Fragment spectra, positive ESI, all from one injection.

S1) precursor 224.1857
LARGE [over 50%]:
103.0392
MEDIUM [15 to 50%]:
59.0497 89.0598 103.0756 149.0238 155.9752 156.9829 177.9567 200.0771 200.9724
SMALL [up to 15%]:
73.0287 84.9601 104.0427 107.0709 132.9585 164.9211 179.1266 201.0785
Ion formula probably C10H26NO4+. This spectrum alone may not be enough to confirm it. Much of the strong signal is not assigned to this ion. Retention 1.1 min.

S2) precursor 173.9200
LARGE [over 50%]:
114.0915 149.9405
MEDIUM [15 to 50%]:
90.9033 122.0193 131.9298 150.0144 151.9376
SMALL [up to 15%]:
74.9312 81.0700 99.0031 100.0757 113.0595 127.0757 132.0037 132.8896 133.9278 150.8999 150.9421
Likely inorganic or metal-containing ion. Retention 1.2 min.

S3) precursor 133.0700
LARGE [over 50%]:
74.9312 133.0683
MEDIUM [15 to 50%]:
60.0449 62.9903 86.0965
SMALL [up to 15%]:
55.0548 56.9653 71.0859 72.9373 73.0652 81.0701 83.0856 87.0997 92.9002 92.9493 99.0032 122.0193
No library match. Formula: undetermined. Small ions: 83.0856 C6H11+, 55.0548 C4H7+. Retention 1.2 min.

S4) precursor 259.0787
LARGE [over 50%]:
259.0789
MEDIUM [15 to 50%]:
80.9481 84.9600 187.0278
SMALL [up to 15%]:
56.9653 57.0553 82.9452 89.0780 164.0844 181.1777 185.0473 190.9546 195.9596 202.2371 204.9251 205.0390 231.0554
Ion formula probably C9H16NaO7+. Another ion of the same compound would help confirm this. Retention 1.2 min.

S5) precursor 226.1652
LARGE [over 50%]:
59.0496 [C3H7O+] 89.0599 [C4H9O2+] 103.0755 [C5H11O2+] 209.1385 [C9H21O5+ (NH3 lost)]
MEDIUM [15 to 50%]:
133.0861 [C6H13O3+ (C3H11NO2 lost)]
SMALL [up to 15%]:
100.1123 147.1017 [C7H15O3+ (C2H9NO2 lost)]
Tentatively COCCOCCOCCOCCO (C9H20O5, [M+NH4]+). Likely class: Organooxygen compounds. Retention 1.4 min.
Ranked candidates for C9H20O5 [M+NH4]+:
- COCCOCCOCCOCCO: 0.68
- not listed: 0.32

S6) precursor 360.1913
LARGE [over 50%]:
360.1919 [precursor]
MEDIUM [15 to 50%]:
102.0916 [C5H12NO+] 245.1287 [C14H17N2O2+]
SMALL [up to 15%]:
73.9148 80.9481 84.0812 [C5H10N+] 86.9125 104.9677 136.0764 [C8H10NO+] 139.0873 [C7H11N2O+] 166.0989 [C10H14O2+•] 197.1291 [C10H17N2O2+] 213.9300 216.1232 [C10H18NO4+] 279.7200 321.7059
Ion formula probably C19H26N3O4+. Another ion of the same compound would help confirm this. Retention 1.4 min.

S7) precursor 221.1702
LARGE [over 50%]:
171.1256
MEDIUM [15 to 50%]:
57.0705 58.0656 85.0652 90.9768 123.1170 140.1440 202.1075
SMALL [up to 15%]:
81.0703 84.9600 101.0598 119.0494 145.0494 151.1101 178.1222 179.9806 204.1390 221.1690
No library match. Formula: undetermined. Small ions: 58.0656 C3H8N+, 57.0705 C4H9+. Retention 1.4 min.

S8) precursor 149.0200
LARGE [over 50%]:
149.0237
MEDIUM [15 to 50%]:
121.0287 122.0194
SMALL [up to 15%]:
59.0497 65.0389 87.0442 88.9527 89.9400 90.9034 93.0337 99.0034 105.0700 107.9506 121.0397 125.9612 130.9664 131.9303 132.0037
Likely inorganic or metal-containing ion. Retention 1.5 min.

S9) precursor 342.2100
LARGE [over 50%]:
89.0598 [C4H9O2+] 103.0391 [C4H7O3+] 297.1541 [C12H25O8+ (C2H7N lost)]
MEDIUM [15 to 50%]:
87.0443 [C4H7O2+] 131.0705 [C6H11O3+] 133.0859 [C6H13O3+] 175.0965 [C8H15O4+] 177.1123 [C8H17O4+]
SMALL [up to 15%]:
80.9482 103.0757 [C5H11O2+] 147.0656 [C6H11O4+] 163.0971 [C7H15O4+] 191.0922 251.1492 [C11H23O6+ (C3H9NO2 lost)] 269.1599 [C11H25O7+ (C3H7NO lost)] 279.1444 [C12H23O7+ (C2H9NO lost)]
[M+NH4]+ of C14H28O8; a weak lead is CCOC(=O)COCCOCCOCCOCCOCCO or something close to it. Retention 1.5 min.
Ranked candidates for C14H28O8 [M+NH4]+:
- CCOC(=O)COCCOCCOCCOCCOCCO: 0.42
- not listed: 0.58

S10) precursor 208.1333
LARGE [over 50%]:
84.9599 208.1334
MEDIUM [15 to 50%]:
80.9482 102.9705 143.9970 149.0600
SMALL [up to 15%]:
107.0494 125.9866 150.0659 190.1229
Ion formula probably C12H18NO2+. Much of the strong signal is not assigned to this ion. Retention 1.5 min.

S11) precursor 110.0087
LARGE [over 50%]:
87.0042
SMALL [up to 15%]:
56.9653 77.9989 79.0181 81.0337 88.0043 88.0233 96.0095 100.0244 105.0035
Likely magnesium adduct ion: MgC3H4NO2+. Retention 1.5 min.

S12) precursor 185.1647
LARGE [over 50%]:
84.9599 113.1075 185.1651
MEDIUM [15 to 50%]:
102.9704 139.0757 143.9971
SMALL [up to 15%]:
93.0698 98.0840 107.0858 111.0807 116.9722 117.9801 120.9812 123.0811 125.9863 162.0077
Ion formula C10H21N2O+; adduct and structure open. Another ion of the same compound would help confirm this. Much of the strong signal is not assigned to this ion. Retention 1.5 min.

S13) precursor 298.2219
LARGE [over 50%]:
89.0599 [C4H9O2+] 253.1646 [C11H25O6+ (C2H7N lost)]
MEDIUM [15 to 50%]:
103.0391 [C4H7O3+] 133.0860 [C6H13O3+] 177.1124
SMALL [up to 15%]:
59.0496 [C3H7O+] 87.0442 [C4H7O2+] 90.0633 103.0752 [C5H11O2+] 131.0705 [C6H11O3+] 147.1017 [C7H15O3+] 151.0968 [C6H15O4+] 195.1228 [C8H19O5+]
Ion formula probably C13H32NO6+. Retention 1.6 min.

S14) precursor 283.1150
LARGE [over 50%]:
89.0599 [C4H9O2+] 103.0391 [C4H7O3+] 221.1150 [C11H18NaO3+ (CH2O3 lost)] 283.1150 [precursor]
MEDIUM [15 to 50%]:
133.0858 [C6H13O3+] 234.1783
SMALL [up to 15%]:
59.0495 [C3H7O+] 59.8869 78.9050 84.0809 87.0441 [C4H7O2+] 102.0917 123.1169 [C9H15+] 147.1009 [C7H15O3+] 163.0964 [C7H15O4+] 193.8763 241.0382 265.1057 [C12H18NaO5+ (H2O lost)]
Ion formula probably C12H20NaO6+. Retention 1.6 min.

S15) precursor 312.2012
LARGE [over 50%]:
103.0391 [C4H7O3+]
MEDIUM [15 to 50%]:
80.9480 89.0599 [C4H9O2+] 163.0969 [C7H15O4+] 267.1436 [C11H23O7+ (C2H7N lost)]
SMALL [up to 15%]:
59.0497 [C3H7O+] 82.9453 87.0444 [C4H7O2+] 103.0758 [C5H11O2+] 104.0424 133.0865 [C6H13O3+] 147.0653 [C6H11O4+] 191.0911 209.1019 [C8H17O6+]
Likely formula C13H26O7 ([M+NH4]+, ion C13H30NO7+). This scan alone may not settle the call. Retention 1.6 min.
Ranked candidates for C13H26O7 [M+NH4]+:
- CCOC(=O)CCOCCOCCOCCOCCO: 0.11
- CC(=O)COCCOCCOCCOCCOCCO: 0.10
- CCC(=O)OCCOCCOCCOCCOCCO (in silico): 0.07
- OCCOCCOCCOCCOCCOCC1CO1: 0.06
- O=CCCOCCOCCOCCOCCOCCO (in silico): 0.03
- not listed: 0.63

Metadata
Source given for the study: environmental samples
Acquired on: Q Exactive
Preparation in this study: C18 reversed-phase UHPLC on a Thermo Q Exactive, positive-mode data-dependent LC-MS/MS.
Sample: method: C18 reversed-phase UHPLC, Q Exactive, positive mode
Study: EMP 500 Metabolomics
MassIVE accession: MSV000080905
